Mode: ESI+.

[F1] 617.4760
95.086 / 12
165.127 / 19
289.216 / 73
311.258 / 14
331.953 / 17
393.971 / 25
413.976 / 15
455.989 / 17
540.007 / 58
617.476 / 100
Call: Fragments with one fitting formula: 95.086 C7H11+. Observed at 19.9 min.

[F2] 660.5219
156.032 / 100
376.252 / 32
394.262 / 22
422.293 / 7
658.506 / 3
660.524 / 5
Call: Formula candidates: C37H74NO6S+, score 0.08. Observed at 20.0 min.

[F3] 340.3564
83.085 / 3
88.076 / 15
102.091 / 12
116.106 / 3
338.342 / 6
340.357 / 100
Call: Likely formula C22H45NO ([M+H]+, ion C22H46NO+). Estimated probability 0.89. Observed at 20.2 min.
Structure candidates for C22H45NO [M+H]+, most likely first: Docosanamide, CCCCCCCCCCCCCCCCCCCCCC(N)=O: 0.35; 4-octadecylmorpholine, CCCCCCCCCCCCCCCCCCN1CCOCC1: 0.04; not listed: 0.61

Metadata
Sample origin: Ruegeria
Acquired on: impact II
Medium: agar
Strain: Ofav3-42
Extract: Lyophilized
Study: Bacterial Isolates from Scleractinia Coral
